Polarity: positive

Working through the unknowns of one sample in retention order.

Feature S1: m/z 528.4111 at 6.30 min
57.0705,15 [C4H9+] 71.0859,25 [C5H11+] 85.1012,22 [C6H13+] 87.0443,3 89.0598,100 [C4H9O2+] 117.0909,5 [C6H13O2+]
133.0862,37 [C6H13O3+] 177.1126,15 [C8H17O4+] 229.2167,6 [C14H29O2+] 366.9954,3
Result: Likely CCCCCCCCCCOCCOCCOCCOCCOCCOCCOCCOCCO or a close isomer (C26H54O9, [M+NH4]+). Class: Organooxygen compounds. (p = 0.70).
Chance of each structure for C26H54O9 [M+NH4]+: CCCCCCCCCCOCCOCCOCCOCCOCCOCCOCCOCCO 70%; other 30%

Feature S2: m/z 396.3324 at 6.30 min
57.0705,19 [C4H9+] 71.0859,28 [C5H11+] 81.0701,7 [C6H9+] 85.1013,28 [C6H13+] 89.0599,100 [C4H9O2+] 133.0861,54 [C6H13O3+]
177.1121,9 [C8H17O4+] 229.2171,6 239.1492,15 [C10H23O6+] 379.3066,26 [C20H43O6+]
Result: Tentatively 2-[2-[2-[2-(2-decoxyethoxy)ethoxy]ethoxy]ethoxy]ethanol, CCCCCCCCCCOCCOCCOCCOCCOCCO or a related isomer (C20H42O6, [M+NH4]+). Class: Organooxygen compounds. (p = 0.52).
Chance of each structure for C20H42O6 [M+NH4]+: 2-[2-[2-[2-(2-decoxyethoxy)ethoxy]ethoxy]ethoxy]ethanol, CCCCCCCCCCOCCOCCOCCOCCOCCO 52%; CCCCC(C)CCCCOCCOCCOCCOCCOCCO 6%; CCCCCCC(C)CCOCCOCCOCCOCCOCCO 5%; CC(C)CCCCCCCOCCOCCOCCOCCOCCO 4%; CCCCCC(C)CCCOCCOCCOCCOCCOCCO 4%; other 29%

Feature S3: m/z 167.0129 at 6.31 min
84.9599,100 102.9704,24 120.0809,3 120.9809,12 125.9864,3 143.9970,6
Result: Likely inorganic or metal-containing ion. (p = 0.80)

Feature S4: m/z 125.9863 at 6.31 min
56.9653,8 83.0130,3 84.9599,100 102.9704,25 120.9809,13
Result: Probably not a sample metabolite as such: calcium adduct ion, CaC3H4NO2+. (p = 0.65)

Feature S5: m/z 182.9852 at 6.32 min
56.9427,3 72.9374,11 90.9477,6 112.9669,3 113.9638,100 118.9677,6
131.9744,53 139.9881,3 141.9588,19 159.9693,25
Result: Likely inorganic or metal-containing ion. (p = 0.80)

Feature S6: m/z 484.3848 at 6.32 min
57.0704,17 [C4H9+] 71.0859,20 [C5H11+] 85.1014,22 [C6H13+] 89.0599,100 [C4H9O2+] 133.0860,38 [C6H13O3+] 177.1127,6 [C8H17O4+]
229.2161,7 [C14H29O2+] 313.2727,7 327.2023,5 [C14H31O8+] 467.3591,8 [C24H51O8+]
Result: Tentatively CCCCCCCCCCOCCOCCOCCOCCOCCOCCOCCO or a related isomer (C24H50O8, [M+NH4]+). Class: Organooxygen compounds. (p = 0.66).
Chance of each structure for C24H50O8 [M+NH4]+: CCCCCCCCCCOCCOCCOCCOCCOCCOCCOCCO 66%; other 34%

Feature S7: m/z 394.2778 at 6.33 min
81.0701,100 [C6H9+] 93.0700,32 [C7H9+] 95.0856,80 [C7H11+] 107.0856,44 [C8H11+] 109.1012,68 [C8H13+] 121.1013,57 [C9H13+]
122.0272,84 [C3H8NO2S+] 123.1168,45 [C9H15+] 135.1169,35 [C10H15+] 149.1326,54 [C11H17+]
Result: Tentatively S-geranylgeranyl-cysteine, CC(C)=CCCC(C)=CCCC(C)=CCCC(C)=CCSCC(N)C(=O)O (C23H39NO2S, [M+H]+). Class: Prenol lipids. (p = 0.59).
Chance of each structure for C23H39NO2S [M+H]+: S-geranylgeranyl-cysteine, CC(C)=CCCC(C)=CCCC(C)=CCCC(C)=CCSCC(N)C(=O)O 59%; CC(C)=CCCC(C)=CCC(C=C(C)CCC=C(C)C)SCC(N)C(=O)O 6%; CC(C)=CCCC(C)=CCCC(C)=CCCC(C)=CCNC(CS)C(=O)O 5%; CC(C)=CCCC(C)=CCCC(C)=CCCC(C)=CCOC(=O)C(N)CS 3%; other 27%

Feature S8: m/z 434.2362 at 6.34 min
81.0701,75 [C6H9+] 91.0542,73 [C7H7+] 95.0856,68 [C7H11+] 105.0702,79 [C8H9+] 117.0698,68 [C9H9+] 119.0856,63 [C9H11+]
121.1011,62 [C9H13+] 126.0220,64 [C2H8NO3S+] 131.0857,100 [C10H11+] 281.2263,75 [C21H29+]
Result: Tentatively the lipid FA 22:7 amide of taurine (C24H35NO4S, [M+H]+). This scan alone may not settle the call. (p = 0.73)

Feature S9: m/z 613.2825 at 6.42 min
126.0220,37 [C2H8NO3S+] 208.0644,10 [C7H14NO4S+] 209.1331,17 [C16H17+] 227.1427,13 [C16H19O+] 319.2429,23 337.2530,48
462.2677,100 463.2712,13 480.2792,28 498.2864,14
Result: The ion is C26H49N2O10S2+. Class: Steroids and steroid derivatives. (p = 0.99)

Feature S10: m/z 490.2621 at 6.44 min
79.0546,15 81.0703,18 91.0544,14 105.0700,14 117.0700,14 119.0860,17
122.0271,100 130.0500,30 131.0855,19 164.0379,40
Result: Ranked ion formulas (unconfirmed): C27H40NO5S+ (100% of fragment height). Under C27H40NO5S+: peaks explained: 164.0379 C5H10NO3S+, 131.0855 C10H11+, 130.0500 C5H8NO3+, 122.0271 C3H8NO2S+, 119.0860 C9H11+, 117.0700 C9H9+, 105.0700 C8H9+, 91.0544 C7H7+, 81.0703 C6H9+, 79.0546 C6H7+. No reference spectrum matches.

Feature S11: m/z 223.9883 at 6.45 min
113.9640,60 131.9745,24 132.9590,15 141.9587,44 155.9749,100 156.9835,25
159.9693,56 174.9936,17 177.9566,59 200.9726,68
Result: Likely inorganic or metal-containing ion. (p = 0.80)

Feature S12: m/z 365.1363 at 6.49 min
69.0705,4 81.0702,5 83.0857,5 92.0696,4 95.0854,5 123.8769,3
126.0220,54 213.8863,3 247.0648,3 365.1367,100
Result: Ion formula probably C20H22NaO5+. This scan alone may not settle the call.

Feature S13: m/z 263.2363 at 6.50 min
67.0546,48 [C5H7+] 69.0703,15 [C5H9+] 81.0701,94 [C6H9+] 93.0699,15 [C7H9+] 95.0856,100 [C7H11+] 109.1012,61 [C8H13+]
123.1169,15 [C9H15+] 133.1014,25 [C10H13+] 245.2267,64 [C18H29+] 263.2382,87 [C18H31O+ precursor]
Result: The ion is C18H31O+. Class: Fatty Acyls. (p = 1.00)

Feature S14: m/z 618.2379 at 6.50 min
53.9032,5 75.9245,5 140.0683,64 [C5H11NNaO2+] 148.0039,100 190.0382,6 395.2557,28
502.2571,22 520.2693,13 [C26H43NNaO6S+]
Result: Tentatively 3-Sulfocholyltaurine, CC(CCC(=O)NCCS(=O)(=O)O)C1CCC2C3C(O)CC4CC(OS(=O)(=O)O)CCC4(C)C3CC(O)C12C or a related isomer (C26H45NO10S2, [M+Na]+). Class: Steroids and steroid derivatives. (p = 0.51).
Chance of each structure for C26H45NO10S2 [M+Na]+: 3-Sulfocholyltaurine, CC(CCC(=O)NCCS(=O)(=O)O)C1CCC2C3C(O)CC4CC(OS(=O)(=O)O)CCC4(C)C3CC(O)C12C 13%; CC(CCC(=O)NCCS(=O)(=O)O)C1CCC2C3C(OS(=O)(=O)O)CC4CC(O)CCC4(C)C3CC(O)C12C 9%; CC(CCC(=O)NCCS(=O)(=O)O)C1CCC2C3C(OS(=O)(=O)O)C(O)C4CC(O)CCC4(C)C3CCC12C 7%; other 71%

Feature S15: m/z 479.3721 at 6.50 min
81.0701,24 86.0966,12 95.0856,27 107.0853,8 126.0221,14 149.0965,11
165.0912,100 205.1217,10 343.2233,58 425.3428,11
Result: Low-mass fragments fit 149.0965 C10H13O+, 107.0853 C8H11+, 95.0856 C7H11+, 86.0966 C5H12N+, 81.0701 C6H9+. Formula: undetermined. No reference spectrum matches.
